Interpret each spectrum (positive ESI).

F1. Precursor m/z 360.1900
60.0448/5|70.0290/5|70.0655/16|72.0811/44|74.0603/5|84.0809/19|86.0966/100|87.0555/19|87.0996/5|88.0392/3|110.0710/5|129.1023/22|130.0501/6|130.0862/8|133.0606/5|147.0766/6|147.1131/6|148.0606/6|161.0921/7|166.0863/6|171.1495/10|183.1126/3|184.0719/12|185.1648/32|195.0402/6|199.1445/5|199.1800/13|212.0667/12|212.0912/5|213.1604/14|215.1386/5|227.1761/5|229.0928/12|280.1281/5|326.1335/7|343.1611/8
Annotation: Tentatively Asn-Asn-Ile, CCC(C)C(NC(=O)C(CC(N)=O)NC(=O)C(N)CC(N)=O)C(=O)O or a related isomer (C14H25N5O6, [M+H]+). Confidence 0.51. tR 0.6 min.
Peaks: m/z 343.1611 C14H23N4O6+; m/z 280.1281 C13H18N3O4+; m/z 229.0928 C8H13N4O4+; m/z 227.1761 C12H23N2O2+; m/z 215.1386 C10H19N2O3+; m/z 213.1604 C11H21N2O2+; m/z 212.0912 C10H14NO4+; m/z 212.0667 C8H10N3O4+; m/z 199.1800 C11H23N2O+; m/z 199.1445 C10H19N2O2+; m/z 195.0402 C8H7N2O4+; m/z 185.1648 C10H21N2O+; m/z 184.0719 C7H10N3O3+; m/z 171.1495 C9H19N2O+; m/z 166.0863 C9H12NO2+; m/z 161.0921 C6H13N2O3+; m/z 148.0606 C5H10NO4+; m/z 147.1131 C6H15N2O2+; m/z 147.0766 C5H11N2O3+; m/z 133.0606 C4H9N2O3+; m/z 130.0862 C6H12NO2+; m/z 130.0501 C5H8NO3+; m/z 129.1023 C6H13N2O+; m/z 110.0710 C5H8N3+; m/z 87.0555 C3H7N2O+; m/z 86.0966 C5H12N+; m/z 84.0809 C5H10N+; m/z 74.0603 C3H8NO+; m/z 72.0811 C4H10N+; m/z 70.0655 C4H8N+; m/z 70.0290 C3H4NO+; m/z 60.0448 C2H6NO+
Structure candidates for C14H25N5O6 [M+H]+, most likely first: Asn-Asn-Ile, CCC(C)C(NC(=O)C(CC(N)=O)NC(=O)C(N)CC(N)=O)C(=O)O (0.21); Asn-Asn-Leu, CC(C)CC(NC(=O)C(CC(N)=O)NC(=O)C(N)CC(N)=O)C(=O)O (0.06); other (0.73)

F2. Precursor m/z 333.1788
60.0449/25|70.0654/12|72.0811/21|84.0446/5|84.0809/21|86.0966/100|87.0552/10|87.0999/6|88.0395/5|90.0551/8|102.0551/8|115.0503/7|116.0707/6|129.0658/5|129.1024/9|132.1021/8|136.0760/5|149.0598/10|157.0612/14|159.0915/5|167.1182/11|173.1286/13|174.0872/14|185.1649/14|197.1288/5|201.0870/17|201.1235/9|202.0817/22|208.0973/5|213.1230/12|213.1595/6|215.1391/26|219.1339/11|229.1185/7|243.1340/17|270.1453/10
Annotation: Likely formula C13H24N4O6 ([M+H]+, ion C13H25N4O6+). A better scan would help confirm this. Confidence 0.83. tR 0.7 min.
Peaks: m/z 270.1453 C12H20N3O4+; m/z 243.1340 C11H19N2O4+; m/z 229.1185 C10H17N2O4+; m/z 219.1339 C9H19N2O4+; m/z 215.1391 C10H19N2O3+; m/z 213.1595 C11H21N2O2+; m/z 213.1230 C10H17N2O3+; m/z 208.0973 C11H14NO3+; m/z 202.0817 C7H12N3O4+; m/z 201.1235 C9H17N2O3+; m/z 201.0870 C8H13N2O4+; m/z 197.1288 C10H17N2O2+; m/z 185.1649 C10H21N2O+; m/z 174.0872 C6H12N3O3+; m/z 173.1286 C8H17N2O2+; m/z 167.1182 C9H15N2O+; m/z 159.0915 C10H11N2+; m/z 157.0612 C6H9N2O3+; m/z 149.0598 C9H9O2+; m/z 136.0760 C8H10NO+; m/z 132.1021 C6H14NO2+; m/z 129.1024 C6H13N2O+; m/z 129.0658 C5H9N2O2+; m/z 116.0707 C5H10NO2+; m/z 115.0503 C4H7N2O2+; m/z 102.0551 C4H8NO2+; m/z 90.0551 C3H8NO2+; m/z 88.0395 C3H6NO2+; m/z 87.0552 C3H7N2O+; m/z 86.0966 C5H12N+; m/z 84.0809 C5H10N+; m/z 84.0446 C4H6NO+; m/z 72.0811 C4H10N+; m/z 70.0654 C4H8N+; m/z 60.0449 C2H6NO+
Structure candidates for C13H24N4O6 [M+H]+, most likely first: Ser-Asn-Ile, CCC(C)C(NC(=O)C(CC(N)=O)NC(=O)C(N)CO)C(=O)O (0.15); Ser-Asn-Leu, CC(C)CC(NC(=O)C(CC(N)=O)NC(=O)C(N)CO)C(=O)O (0.03); other (0.82)

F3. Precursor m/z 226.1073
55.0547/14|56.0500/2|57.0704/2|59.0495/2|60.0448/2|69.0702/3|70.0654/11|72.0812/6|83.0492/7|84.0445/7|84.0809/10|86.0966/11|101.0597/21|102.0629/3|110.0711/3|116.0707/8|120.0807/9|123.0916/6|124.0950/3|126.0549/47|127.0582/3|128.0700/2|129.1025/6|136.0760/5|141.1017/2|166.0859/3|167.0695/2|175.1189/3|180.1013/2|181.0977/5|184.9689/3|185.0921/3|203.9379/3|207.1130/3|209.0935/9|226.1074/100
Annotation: Likely formula C11H15NO4 ([M+H]+, ion C11H16NO4+). Confidence 0.84. tR 0.6 min.
Peaks: m/z 226.1074 C11H16NO4+ precursor; m/z 180.1013 C10H14NO2+; m/z 167.0695 C9H11O3+; m/z 166.0859 C9H12NO2+; m/z 136.0760 C8H10NO+; m/z 128.0700 C6H10NO2+; m/z 126.0549 C6H8NO2+; m/z 120.0807 C8H10N+; m/z 116.0707 C5H10NO2+; m/z 101.0597 C5H9O2+; m/z 86.0966 C5H12N+; m/z 84.0809 C5H10N+; m/z 84.0445 C4H6NO+; m/z 83.0492 C5H7O+; m/z 72.0812 C4H10N+; m/z 70.0654 C4H8N+; m/z 69.0702 C5H9+; m/z 60.0448 C2H6NO+; m/z 59.0495 C3H7O+; m/z 57.0704 C4H9+; m/z 56.0500 C3H6N+; m/z 55.0547 C4H7+
Structure candidates for C11H15NO4 [M+H]+, most likely first: 5-(3-hydroxy-2-methyl-4-oxo-1-pyridinyl)pentanoic acid, Cc1c(O)c(=O)ccn1CCCCC(=O)O (0.09); Cc1cc(O)cc(=O)n1CCCCC(=O)O (in silico) (0.05); other (0.86)

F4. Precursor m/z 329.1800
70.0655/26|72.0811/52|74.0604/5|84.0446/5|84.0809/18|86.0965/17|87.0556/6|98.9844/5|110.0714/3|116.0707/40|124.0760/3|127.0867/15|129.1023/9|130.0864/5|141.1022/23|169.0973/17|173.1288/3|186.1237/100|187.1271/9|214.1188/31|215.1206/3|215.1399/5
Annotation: Tentatively Asn-Val-Pro, CC(C)C(NC(=O)C(N)CC(N)=O)C(=O)N1CCCC1C(=O)O or a related isomer (C14H24N4O5, [M+H]+). Class: Carboxylic acids and derivatives. Confidence 0.59. tR 0.6 min.
Peaks: m/z 215.1399 C10H19N2O3+; m/z 214.1188 C9H16N3O3+; m/z 186.1237 C8H16N3O2+; m/z 169.0973 C8H13N2O2+; m/z 141.1022 C7H13N2O+; m/z 130.0864 C6H12NO2+; m/z 129.1023 C6H13N2O+; m/z 127.0867 C6H11N2O+; m/z 116.0707 C5H10NO2+; m/z 87.0556 C3H7N2O+; m/z 86.0965 C5H12N+; m/z 84.0809 C5H10N+; m/z 84.0446 C4H6NO+; m/z 74.0604 C3H8NO+; m/z 72.0811 C4H10N+; m/z 70.0655 C4H8N+
Structure candidates for C14H24N4O5 [M+H]+, most likely first: Asn-Val-Pro, CC(C)C(NC(=O)C(N)CC(N)=O)C(=O)N1CCCC1C(=O)O (0.59); other (0.41)

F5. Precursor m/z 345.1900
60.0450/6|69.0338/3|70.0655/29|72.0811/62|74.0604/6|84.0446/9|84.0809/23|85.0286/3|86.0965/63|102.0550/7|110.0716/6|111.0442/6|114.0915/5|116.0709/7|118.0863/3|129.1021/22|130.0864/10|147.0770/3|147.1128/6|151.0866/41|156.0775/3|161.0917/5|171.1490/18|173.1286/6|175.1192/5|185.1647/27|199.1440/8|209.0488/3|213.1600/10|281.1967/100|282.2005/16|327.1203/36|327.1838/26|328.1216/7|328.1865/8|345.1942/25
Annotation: Low-mass fragments fit 161.0917 C6H13N2O3+, 147.1128 C6H15N2O2+, 116.0709 C5H10NO2+, 102.0550 C4H8NO2+, 86.0965 C5H12N+, 84.0809 C5H10N+, 84.0446 C4H6NO+, 74.0604 C3H8NO+, 72.0811 C4H10N+, 70.0655 C4H8N+, 60.0450 C2H6NO+. tR 0.6 min.

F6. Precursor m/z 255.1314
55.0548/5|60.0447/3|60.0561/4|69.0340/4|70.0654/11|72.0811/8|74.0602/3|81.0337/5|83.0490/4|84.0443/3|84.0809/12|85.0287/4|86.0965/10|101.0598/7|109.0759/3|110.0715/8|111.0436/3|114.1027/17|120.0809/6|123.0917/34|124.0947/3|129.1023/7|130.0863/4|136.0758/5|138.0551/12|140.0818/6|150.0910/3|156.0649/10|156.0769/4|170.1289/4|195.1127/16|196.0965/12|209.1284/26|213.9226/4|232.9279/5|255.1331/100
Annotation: Tentatively Ile-Thr, CCC(C)C(N)C(=O)NC(C(=O)O)C(C)O or a related isomer (C10H20N2O4, [M+Na]+). Class: Carboxylic acids and derivatives. Another ion of the same compound would help confirm this. Confidence 0.50. tR 0.6 min.
Peaks: m/z 255.1331 C10H20N2NaO4+ precursor; m/z 196.0965 C10H14NO3+; m/z 195.1127 C10H15N2O2+; m/z 156.0649 C7H10NO3+; m/z 150.0910 C9H12NO+; m/z 138.0551 C7H8NO2+; m/z 136.0758 C8H10NO+; m/z 130.0863 C6H12NO2+; m/z 129.1023 C6H13N2O+; m/z 123.0917 C7H11N2+; m/z 120.0809 C8H10N+; m/z 111.0436 C6H7O2+; m/z 109.0759 C6H9N2+; m/z 101.0598 C5H9O2+; m/z 86.0965 C5H12N+; m/z 85.0287 C4H5O2+; m/z 84.0809 C5H10N+; m/z 84.0443 C4H6NO+; m/z 83.0490 C5H7O+; m/z 81.0337 C5H5O+; m/z 74.0602 C3H8NO+; m/z 72.0811 C4H10N+; m/z 70.0654 C4H8N+; m/z 69.0340 C4H5O+; m/z 60.0447 C2H6NO+; m/z 55.0548 C4H7+

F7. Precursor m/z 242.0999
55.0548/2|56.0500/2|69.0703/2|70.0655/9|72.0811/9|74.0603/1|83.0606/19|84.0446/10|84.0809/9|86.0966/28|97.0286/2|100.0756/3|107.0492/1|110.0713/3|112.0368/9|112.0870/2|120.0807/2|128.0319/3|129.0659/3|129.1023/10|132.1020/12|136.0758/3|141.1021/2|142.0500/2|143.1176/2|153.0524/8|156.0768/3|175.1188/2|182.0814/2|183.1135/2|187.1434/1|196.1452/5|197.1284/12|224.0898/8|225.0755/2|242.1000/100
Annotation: Likely pantothenic acid, CC(C)(CO)C(O)C(=O)NCCC(=O)O (C9H17NO5, [M+Na]+). Confidence 0.73. tR 0.6 min.
Peaks: m/z 242.1000 C9H17NNaO5+ precursor; m/z 224.0898 C9H15NNaO4+; m/z 182.0814 C9H12NO3+; m/z 153.0524 C6H10NaO3+; m/z 142.0500 C6H8NO3+; m/z 136.0758 C8H10NO+; m/z 132.1020 C6H14NO2+; m/z 128.0319 C3H7NNaO3+; m/z 120.0807 C8H10N+; m/z 112.0368 C3H7NNaO2+; m/z 100.0756 C5H10NO+; m/z 97.0286 C5H5O2+; m/z 86.0966 C5H12N+; m/z 84.0809 C5H10N+; m/z 84.0446 C4H6NO+; m/z 72.0811 C4H10N+; m/z 70.0655 C4H8N+; m/z 69.0703 C5H9+; m/z 56.0500 C3H6N+; m/z 55.0548 C4H7+
Structure candidates for C9H17NO5 [M+Na]+, most likely first: pantothenic acid, CC(C)(CO)C(O)C(=O)NCCC(=O)O (0.73); other (0.27)

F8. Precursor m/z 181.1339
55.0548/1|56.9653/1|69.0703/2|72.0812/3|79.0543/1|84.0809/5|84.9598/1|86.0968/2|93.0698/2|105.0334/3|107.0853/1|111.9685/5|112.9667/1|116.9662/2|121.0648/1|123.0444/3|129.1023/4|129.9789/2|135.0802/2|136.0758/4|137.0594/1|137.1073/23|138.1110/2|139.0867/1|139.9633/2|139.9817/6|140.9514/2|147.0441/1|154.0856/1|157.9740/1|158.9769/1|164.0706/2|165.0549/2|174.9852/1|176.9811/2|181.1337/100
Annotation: Tentative composition C10H17N2O+. A better scan would help confirm this. Confidence 0.75. tR 0.6 min.
Peaks: m/z 181.1337 C10H17N2O+ precursor; m/z 137.1073 C8H13N2+; m/z 136.0758 C8H10NO+; m/z 135.0802 C9H11O+; m/z 129.1023 C6H13N2O+; m/z 121.0648 C8H9O+; m/z 93.0698 C7H9+; m/z 86.0968 C5H12N+; m/z 84.0809 C5H10N+; m/z 72.0812 C4H10N+; m/z 69.0703 C5H9+

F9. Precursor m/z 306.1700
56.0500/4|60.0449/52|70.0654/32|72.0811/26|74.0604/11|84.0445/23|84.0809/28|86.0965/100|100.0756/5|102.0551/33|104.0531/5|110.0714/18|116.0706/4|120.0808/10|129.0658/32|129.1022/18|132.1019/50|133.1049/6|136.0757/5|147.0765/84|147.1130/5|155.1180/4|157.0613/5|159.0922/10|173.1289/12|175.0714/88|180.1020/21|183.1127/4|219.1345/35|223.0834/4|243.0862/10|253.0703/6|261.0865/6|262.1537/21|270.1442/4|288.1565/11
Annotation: Low-mass fragments fit 129.0658 C5H9N2O2+, 120.0808 C8H10N+, 102.0551 C4H8NO2+, 86.0965 C5H12N+, 84.0809 C5H10N+, 84.0445 C4H6NO+, 74.0604 C3H8NO+, 72.0811 C4H10N+, 70.0654 C4H8N+, 60.0449 C2H6NO+. tR 0.7 min.

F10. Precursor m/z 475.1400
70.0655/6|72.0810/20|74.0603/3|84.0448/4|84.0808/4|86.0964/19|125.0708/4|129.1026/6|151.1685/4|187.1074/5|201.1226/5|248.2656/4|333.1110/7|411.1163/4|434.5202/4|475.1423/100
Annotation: Low-mass fragments fit 86.0964 C5H12N+, 84.0808 C5H10N+, 84.0448 C4H6NO+, 74.0603 C3H8NO+, 72.0810 C4H10N+, 70.0655 C4H8N+. tR 0.7 min.

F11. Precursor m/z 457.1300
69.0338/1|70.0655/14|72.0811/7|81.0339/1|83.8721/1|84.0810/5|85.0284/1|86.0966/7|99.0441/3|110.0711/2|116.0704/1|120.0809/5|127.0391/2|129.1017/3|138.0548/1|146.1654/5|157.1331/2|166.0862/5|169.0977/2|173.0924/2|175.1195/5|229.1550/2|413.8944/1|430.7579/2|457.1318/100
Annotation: Low-mass fragments fit 146.1654 C7H20N3+, 120.0809 C8H10N+, 116.0704 C5H10NO2+, 86.0966 C5H12N+, 85.0284 C4H5O2+, 84.0810 C5H10N+, 72.0811 C4H10N+, 70.0655 C4H8N+. tR 0.6 min.

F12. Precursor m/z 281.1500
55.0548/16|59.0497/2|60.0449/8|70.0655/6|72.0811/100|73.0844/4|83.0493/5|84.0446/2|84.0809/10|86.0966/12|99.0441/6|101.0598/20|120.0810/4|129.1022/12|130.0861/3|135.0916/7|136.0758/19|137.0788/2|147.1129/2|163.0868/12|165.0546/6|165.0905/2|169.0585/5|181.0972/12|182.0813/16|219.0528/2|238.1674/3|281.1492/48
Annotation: Tentatively Val-Tyr, CC(C)C(N)C(=O)NC(Cc1ccc(O)cc1)C(=O)O or a related isomer (C14H20N2O4, [M+H]+). Class: Carboxylic acids and derivatives. Confidence 0.55. tR 0.6 min.
Peaks: m/z 281.1492 C14H21N2O4+ precursor; m/z 182.0813 C9H12NO3+; m/z 181.0972 C9H13N2O2+; m/z 165.0546 C9H9O3+; m/z 163.0868 C9H11N2O+; m/z 136.0758 C8H10NO+; m/z 135.0916 C8H11N2+; m/z 129.1022 C6H13N2O+; m/z 120.0810 C8H10N+; m/z 101.0598 C5H9O2+; m/z 99.0441 C5H7O2+; m/z 86.0966 C5H12N+; m/z 84.0809 C5H10N+; m/z 83.0493 C5H7O+; m/z 72.0811 C4H10N+; m/z 70.0655 C4H8N+; m/z 60.0449 C2H6NO+; m/z 55.0548 C4H7+
Structure candidates for C14H20N2O4 [M+H]+, most likely first: Val-Tyr, CC(C)C(N)C(=O)NC(Cc1ccc(O)cc1)C(=O)O (0.55); other (0.45)

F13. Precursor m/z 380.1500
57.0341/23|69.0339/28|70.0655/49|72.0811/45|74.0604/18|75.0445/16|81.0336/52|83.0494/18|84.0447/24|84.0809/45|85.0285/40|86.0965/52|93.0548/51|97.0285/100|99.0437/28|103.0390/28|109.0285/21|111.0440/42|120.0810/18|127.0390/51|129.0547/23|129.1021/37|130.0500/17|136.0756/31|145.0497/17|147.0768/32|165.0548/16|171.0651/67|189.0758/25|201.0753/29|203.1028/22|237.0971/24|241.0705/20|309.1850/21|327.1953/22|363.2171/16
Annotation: Low-mass fragments fit 130.0500 C5H8NO3+, 120.0810 C8H10N+, 103.0390 C4H7O3+, 93.0548 C3H9O3+, 86.0965 C5H12N+, 85.0285 C4H5O2+, 84.0809 C5H10N+, 84.0447 C4H6NO+, 75.0445 C3H7O2+, 74.0604 C3H8NO+, 72.0811 C4H10N+, 70.0655 C4H8N+, 57.0341 C3H5O+. tR 0.6 min.

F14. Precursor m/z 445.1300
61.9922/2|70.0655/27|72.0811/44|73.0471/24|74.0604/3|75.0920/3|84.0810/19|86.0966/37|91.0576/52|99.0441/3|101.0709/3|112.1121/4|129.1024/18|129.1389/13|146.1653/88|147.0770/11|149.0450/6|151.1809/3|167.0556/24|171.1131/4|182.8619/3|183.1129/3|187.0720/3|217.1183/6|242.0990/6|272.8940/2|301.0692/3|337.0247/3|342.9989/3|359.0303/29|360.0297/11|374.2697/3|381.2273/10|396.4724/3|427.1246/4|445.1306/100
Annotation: Reads as metal adduct ion. A better scan would help confirm this. Confidence 0.94. tR 0.6 min.

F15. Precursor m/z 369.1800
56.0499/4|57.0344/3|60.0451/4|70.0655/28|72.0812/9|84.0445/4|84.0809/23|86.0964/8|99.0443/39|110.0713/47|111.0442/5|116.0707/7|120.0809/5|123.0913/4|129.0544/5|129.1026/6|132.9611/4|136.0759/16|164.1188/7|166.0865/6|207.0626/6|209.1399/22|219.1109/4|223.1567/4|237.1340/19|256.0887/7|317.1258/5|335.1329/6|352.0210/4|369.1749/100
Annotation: Low-mass fragments fit 123.0913 C7H11N2+, 120.0809 C8H10N+, 116.0707 C5H10NO2+, 86.0964 C5H12N+, 84.0809 C5H10N+, 84.0445 C4H6NO+, 72.0812 C4H10N+, 70.0655 C4H8N+, 60.0451 C2H6NO+, 57.0344 C3H5O+, 56.0499 C3H6N+. tR 0.7 min.

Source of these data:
Organism: Rattus norvegicus
MS platform: Q Exactive
Study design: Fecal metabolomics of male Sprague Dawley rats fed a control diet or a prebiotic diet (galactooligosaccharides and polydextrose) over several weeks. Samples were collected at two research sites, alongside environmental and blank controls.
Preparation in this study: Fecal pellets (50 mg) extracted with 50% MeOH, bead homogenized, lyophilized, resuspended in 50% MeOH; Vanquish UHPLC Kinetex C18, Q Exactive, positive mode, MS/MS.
Material: feces
Title: ONR RatStudy
